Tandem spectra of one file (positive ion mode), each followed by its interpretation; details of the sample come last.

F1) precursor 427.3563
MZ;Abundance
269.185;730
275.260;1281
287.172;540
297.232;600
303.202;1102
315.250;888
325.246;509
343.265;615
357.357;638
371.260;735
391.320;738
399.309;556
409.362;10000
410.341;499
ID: Ion formula C29H47O2+; adduct and structure open. This scan alone may not settle the call. Much of the strong signal is not assigned to this ion. RT = 889 s

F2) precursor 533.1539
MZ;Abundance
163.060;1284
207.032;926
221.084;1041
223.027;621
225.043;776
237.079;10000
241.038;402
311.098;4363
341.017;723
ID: Tentative formulas, best first: C20H29N4O11S+ (92% of fragment height). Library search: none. RT = 890 s

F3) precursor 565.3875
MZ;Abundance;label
203.179;1946;C15H23+
221.081;10000;C12H13O4+
239.091;3623;C12H15O5+
277.143;635;C16H21O4+
291.122;869;C16H19O5+
291.159;742;C17H23O4+
293.138;3977;C16H21O5+
305.138;1050;C17H21O5+
361.200;695;C21H29O5+
373.201;1156;C22H29O5+
385.200;569;C23H29O5+
425.268;1715;C27H37O4+
441.263;6680;C27H37O5+
497.326;3550;C31H45O5+
ID: Likely formula C36H52O5 ([M+H]+, ion C36H53O5+). RT = 891 s.
Chance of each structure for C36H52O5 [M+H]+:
CCC(C)C(=O)C12C(=O)C3=C(OC(C)(C)C4OC34)C(CC=C(C)C)(CC(CC=C(C)C)C1(C)CCC=C(C)C)C2=O (in silico) 14%
not listed 86%

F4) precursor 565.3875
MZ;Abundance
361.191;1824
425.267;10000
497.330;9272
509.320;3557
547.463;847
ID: Tentative composition C36H53O5+. This scan alone may not settle the call. RT = 892 s

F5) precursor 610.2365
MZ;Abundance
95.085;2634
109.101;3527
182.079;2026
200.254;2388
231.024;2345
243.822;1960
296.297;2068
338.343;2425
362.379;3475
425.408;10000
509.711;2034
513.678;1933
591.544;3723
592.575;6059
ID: Small ions: 109.101 C8H13+, 95.085 C7H11+. Formula: undetermined. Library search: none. RT = 892 s

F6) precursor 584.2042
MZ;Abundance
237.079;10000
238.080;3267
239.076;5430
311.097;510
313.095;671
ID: Tentative formulas, best first: C29H34N3O8S+ (100% of fragment height). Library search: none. RT = 894 s

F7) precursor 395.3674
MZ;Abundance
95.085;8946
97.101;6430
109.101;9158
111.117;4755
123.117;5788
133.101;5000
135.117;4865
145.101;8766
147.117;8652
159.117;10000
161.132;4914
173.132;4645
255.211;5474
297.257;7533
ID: Tentative formulas, best first: C29H47+ (100% of fragment height). If C29H47+: main product ions: 297.257 C22H33+, 255.211 C19H27+, 173.132 C13H17+, 161.132 C12H17+, 159.117 C12H15+, 147.117 C11H15+, 145.101 C11H13+, 135.117 C10H15+, 133.101 C10H13+, 123.117 C9H15+, 111.117 C8H15+, 109.101 C8H13+, 97.101 C7H13+, 95.085 C7H11+. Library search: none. RT = 894 s

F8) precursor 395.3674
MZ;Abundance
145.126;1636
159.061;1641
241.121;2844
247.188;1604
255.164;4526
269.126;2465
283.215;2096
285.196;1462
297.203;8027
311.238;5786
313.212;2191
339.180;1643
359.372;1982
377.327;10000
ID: Tentative composition C29H47+. This scan alone may not settle the call. Much of the strong signal is not assigned to this ion. RT = 895 s

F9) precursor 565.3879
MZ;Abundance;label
147.117;806;C11H15+
203.179;2380;C15H23+
221.081;10000;C12H13O4+
239.091;3552;C12H15O5+
291.122;816;C16H19O5+
291.159;1298;C17H23O4+
293.138;3813;C16H21O5+
305.137;1096;C17H21O5+
361.201;904;C21H29O5+
373.201;1478;C22H29O5+
425.267;1915;C27H37O4+
441.263;6138;C27H37O5+
497.326;3145;C31H45O5+
565.385;1237;C36H53O5+ (precursor)
ID: Likely formula C36H52O5 ([M+H]+, ion C36H53O5+). RT = 901 s.
Chance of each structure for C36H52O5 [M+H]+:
CCC(C)C(=O)C12C(=O)C3=C(OC(C)(C)C4OC34)C(CC=C(C)C)(CC(CC=C(C)C)C1(C)CCC=C(C)C)C2=O (in silico) 14%
not listed 86%

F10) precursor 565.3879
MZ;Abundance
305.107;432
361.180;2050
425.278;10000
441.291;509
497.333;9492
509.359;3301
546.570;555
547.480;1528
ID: Tentative composition C36H53O5+. This scan alone may not settle the call. Much of the strong signal is not assigned to this ion. RT = 902 s

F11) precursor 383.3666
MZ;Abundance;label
95.085;458;C7H11+
109.101;566;C8H13+
135.117;1088;C10H15+
147.117;1345;C11H15+
149.132;540;C11H17+
161.132;1362;C12H17+
175.148;675;C13H19+
189.163;514;C14H21+
203.179;521;C15H23+
215.179;523;C16H23+
243.210;596;C18H27+
257.226;566;C19H29+
273.257;551;C20H33+
383.366;10000;C28H47+ (precursor)
ID: Ion formula C28H47+; adduct and structure open. RT = 902 s.
Chance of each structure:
Campesterol, CC(C)C(C)CCC(C)C1CCC2C3CC=C4CC(O)CCC4(C)C3CCC12C as [M+H-H2O]+ 30%
6alpha-hydroxycampestanol, CC(C)C(C)CCC(C)C1CCC2C3CC(O)C4CC(O)CCC4(C)C3CCC12C as [M+H-2H2O]+ 4%
not listed 66%

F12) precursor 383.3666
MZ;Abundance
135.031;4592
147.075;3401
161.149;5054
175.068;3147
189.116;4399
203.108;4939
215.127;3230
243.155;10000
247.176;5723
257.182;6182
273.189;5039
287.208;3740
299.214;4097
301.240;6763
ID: Ion formula C28H47+; adduct and structure open. This scan alone may not settle the call. Much of the strong signal is not assigned to this ion. RT = 902 s

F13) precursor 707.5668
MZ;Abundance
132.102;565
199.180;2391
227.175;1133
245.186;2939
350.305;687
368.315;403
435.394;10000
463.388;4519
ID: Small ions: 132.102 C6H14NO2+. Tentative formulas, best first: C38H80N2O7P+ (90% of fragment height). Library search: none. RT = 902 s

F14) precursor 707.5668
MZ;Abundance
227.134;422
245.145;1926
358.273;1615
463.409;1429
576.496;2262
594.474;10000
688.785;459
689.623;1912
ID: Tentative formulas, best first: C38H80N2O7P+ (72% of fragment height). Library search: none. RT = 902 s

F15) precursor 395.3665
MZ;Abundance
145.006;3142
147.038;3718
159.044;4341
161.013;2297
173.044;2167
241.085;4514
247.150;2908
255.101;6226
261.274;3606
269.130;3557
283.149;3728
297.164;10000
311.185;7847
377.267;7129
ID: Tentative composition C29H47+. This scan alone may not settle the call. Much of the strong signal is not assigned to this ion. RT = 904 s

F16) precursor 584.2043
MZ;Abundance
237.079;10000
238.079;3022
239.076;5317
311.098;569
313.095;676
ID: Tentative formulas, best first: C29H34N3O8S+ (93% of fragment height). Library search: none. RT = 904 s

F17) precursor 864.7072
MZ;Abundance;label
746.761;1434;
796.493;606;
804.820;1254;
806.761;636;
828.756;769;
829.650;560;
832.681;715;C54H90NO5+
846.692;10000;C55H92NO5+
847.609;1232;
864.703;6763;C55H94NO6+ (precursor)
ID: Tentative composition C55H94NO6+. This scan alone may not settle the call. RT = 908 s

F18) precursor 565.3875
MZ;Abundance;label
147.117;1411;C11H15+
203.179;2144;C15H23+
221.081;10000;C12H13O4+
239.091;3342;C12H15O5+
291.158;2761;C17H23O4+
293.138;5005;C16H21O5+
305.138;1743;C17H21O5+
307.154;1459;C17H23O5+
343.190;1375;C21H27O4+
361.199;1682;C21H29O5+
373.200;1667;C22H29O5+
425.269;1378;C27H37O4+
441.263;6152;C27H37O5+
497.326;2228;C31H45O5+
ID: Likely formula C36H52O5 ([M+H]+, ion C36H53O5+). RT = 911 s.
Chance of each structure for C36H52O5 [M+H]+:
CCC(C)C(=O)C12C(=O)C3=C(OC(C)(C)C4OC34)C(CC=C(C)C)(CC(CC=C(C)C)C1(C)CCC=C(C)C)C2=O (in silico) 14%
not listed 86%

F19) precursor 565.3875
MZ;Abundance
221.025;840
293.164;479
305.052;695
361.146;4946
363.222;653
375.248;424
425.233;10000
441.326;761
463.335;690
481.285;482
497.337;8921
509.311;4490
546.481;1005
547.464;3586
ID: Tentative composition C36H53O5+. This scan alone may not settle the call. RT = 911 s

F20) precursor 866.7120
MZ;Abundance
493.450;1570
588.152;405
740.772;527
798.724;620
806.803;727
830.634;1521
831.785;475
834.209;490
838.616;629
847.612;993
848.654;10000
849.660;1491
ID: Tentative composition C55H94NO6+. The selected precursor is its M+2 isotope peak. RT = 914 s

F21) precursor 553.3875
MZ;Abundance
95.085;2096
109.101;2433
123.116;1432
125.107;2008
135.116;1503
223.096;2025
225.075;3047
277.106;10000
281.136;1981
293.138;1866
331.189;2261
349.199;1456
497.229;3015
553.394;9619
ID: Small ions: 135.116 C10H15+, 125.107 C7H13N2+, 123.116 C9H15+, 109.101 C8H13+, 95.085 C7H11+. Formula: undetermined. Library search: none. RT = 914 s

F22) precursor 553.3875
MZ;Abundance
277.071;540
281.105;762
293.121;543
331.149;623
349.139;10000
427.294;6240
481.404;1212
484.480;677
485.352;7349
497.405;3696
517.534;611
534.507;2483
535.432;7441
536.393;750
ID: Tentative composition C35H53O5+. This scan alone may not settle the call. Much of the strong signal is not assigned to this ion. RT = 914 s

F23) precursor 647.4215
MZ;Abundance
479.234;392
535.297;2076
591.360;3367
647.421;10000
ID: Precursor loses C4H8 to 591.360. Tentative formulas, best first: C41H60O4P+ (94% of fragment height). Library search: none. RT = 916 s

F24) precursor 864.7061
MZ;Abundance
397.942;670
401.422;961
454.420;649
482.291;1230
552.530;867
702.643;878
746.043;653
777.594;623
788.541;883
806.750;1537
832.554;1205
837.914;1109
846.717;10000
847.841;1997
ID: Tentative composition C55H94NO6+. Much of the strong signal is not assigned to this ion. RT = 918 s

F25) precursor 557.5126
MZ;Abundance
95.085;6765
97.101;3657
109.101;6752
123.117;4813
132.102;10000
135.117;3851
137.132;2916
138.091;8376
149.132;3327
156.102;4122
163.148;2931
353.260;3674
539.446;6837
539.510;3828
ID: Tentative composition C34H69O5+. RT = 918 s

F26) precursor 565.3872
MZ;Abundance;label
95.085;4104;C7H11+
109.101;4154;C8H13+
123.117;3017;C9H15+
203.179;3168;C15H23+
221.080;7085;C12H13O4+
239.091;3121;C12H15O5+
291.158;7232;C17H23O4+
293.138;5815;C16H21O5+
305.138;10000;C17H21O5+
307.153;3763;C17H23O5+
361.200;5209;C21H29O5+
425.268;5209;C27H37O4+
441.263;5393;C27H37O5+
509.325;3680;C32H45O5+
ID: Likely formula C36H52O5 ([M+H]+, ion C36H53O5+). Likely class: Prenol lipids. RT = 922 s.
Chance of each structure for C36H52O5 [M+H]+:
CCC(C)C(=O)C12C(=O)C3=C(OC(C)(C)C4OC34)C(CC=C(C)C)(CC(CC=C(C)C)C1(C)CCC=C(C)C)C2=O (in silico) 11%
C=C(C)C=CCC1(C)C(CC=C(C)C)CC2(CC=C(C)C)C(=O)C3=C(OC(C(C)(C)O)C3)C1(C(=O)C(C)CC)C2=O (in silico) 3%
not listed 86%

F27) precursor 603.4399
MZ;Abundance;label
147.117;547;C11H15+
203.179;771;C15H23+
221.081;1091;C12H13O4+
223.096;939;C12H15O4+
275.127;558;C16H19O4+
277.143;4602;C16H21O4+
345.206;514;C21H29O4+
353.211;883;C23H29O3+
409.273;1902;C27H37O3+
411.252;10000;C26H35O4+
461.305;520;C31H41O3+
479.315;1447;C31H43O4+
535.377;1648;C35H51O4+
603.443;548;C40H59O4+ (precursor)
ID: Tentative composition C40H59O4+. RT = 922 s

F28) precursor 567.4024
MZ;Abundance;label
95.085;2852;C7H11+
97.101;4011;C7H13+
107.085;1398;C8H11+
109.101;2849;C8H13+
123.117;1879;C9H15+
125.096;5312;C8H13O+
135.117;1382;C10H15+
171.101;4163;C9H15O3+
223.097;2676;C12H15O4+
239.091;10000;C12H15O5+
295.153;3218;C16H23O5+
427.283;2214;C27H39O4+
475.451;1428;
567.400;6421;C36H55O5+ (precursor)
ID: Likely formula C36H54O5 ([M+H]+, ion C36H55O5+). Likely class: Prenol lipids. RT = 924 s

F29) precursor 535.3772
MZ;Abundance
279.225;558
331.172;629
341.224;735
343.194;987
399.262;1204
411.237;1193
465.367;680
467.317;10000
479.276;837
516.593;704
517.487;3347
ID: Tentative composition C35H51O4+. This scan alone may not settle the call. RT = 928 s

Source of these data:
Source given for the study: soil microbial community
Instrument: LTQ Orbitrap Velos Pro
Study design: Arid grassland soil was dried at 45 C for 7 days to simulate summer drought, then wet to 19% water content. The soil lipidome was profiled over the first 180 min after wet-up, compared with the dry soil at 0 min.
This injection: material: arid grassland soil; method: LC-MS/MS positive mode, reversed-phase lipidomics; time: 10 min after wet-up; treatment: rewetting with water to 19% gravimetric water
Title: Influence of drought and wet-up on the soil lipidome (PNNL Soils SFA)
